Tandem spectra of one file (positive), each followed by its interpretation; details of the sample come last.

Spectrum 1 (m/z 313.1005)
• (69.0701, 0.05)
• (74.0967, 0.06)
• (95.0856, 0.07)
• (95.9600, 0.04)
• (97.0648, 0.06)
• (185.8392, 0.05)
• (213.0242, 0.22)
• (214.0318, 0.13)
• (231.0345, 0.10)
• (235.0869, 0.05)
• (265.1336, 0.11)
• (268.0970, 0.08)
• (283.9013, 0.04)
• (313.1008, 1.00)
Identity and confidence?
Candidate ion formulas, none certain: C17H17N2O2S+, score 0.87. The first would be C17H16N2O2S as [M+H]+. If C17H17N2O2S+: main product ions: 265.1336 C17H17N2O+, 235.0869 C15H11N2O+, 214.0318 C12H8NOS+, 97.0648 C6H9O+, 95.0856 C7H11+, 69.0701 C5H9+. It comes off at 4.5 min.

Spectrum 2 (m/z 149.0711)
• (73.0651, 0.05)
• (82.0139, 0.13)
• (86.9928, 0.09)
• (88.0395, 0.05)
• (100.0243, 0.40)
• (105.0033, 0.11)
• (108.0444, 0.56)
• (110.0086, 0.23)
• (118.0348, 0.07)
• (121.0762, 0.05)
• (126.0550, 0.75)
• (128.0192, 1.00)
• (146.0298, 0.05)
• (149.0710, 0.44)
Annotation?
Ion formula C8H9N2O+; adduct and structure open. A better scan would help confirm this. Much of the strong signal is not assigned to this ion. It comes off at 4.5 min.

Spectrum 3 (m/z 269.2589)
• (55.0547, 0.07) (C4H7+)
• (60.0448, 0.09) (C2H6NO+)
• (61.0401, 0.14)
• (69.0702, 0.21) (C5H9+)
• (73.0399, 0.74) (C2H5N2O+ (loss of C14H28))
• (80.9481, 0.11)
• (81.0700, 0.07) (C6H9+ (loss of C10H24N2O))
• (83.0856, 0.15) (C6H11+ (loss of C10H22N2O))
• (97.0648, 0.09) (C6H9O+ (loss of C10H24N2))
• (97.1012, 0.12) (C7H13+ (loss of C9H20N2O))
• (109.1013, 0.09) (C8H13+ (loss of C8H20N2O))
• (123.0805, 0.07) (C8H11O+ (loss of C8H22N2))
• (251.2005, 0.13)
• (269.2588, 1.00) (precursor)
What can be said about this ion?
C16H33N2O+; most likely C16H32N2O as [M+H]+. No structure assigned. (p = 0.77). It comes off at 4.5 min.

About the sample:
Species: Homo sapiens
MS platform: Q Exactive
Material: human milk
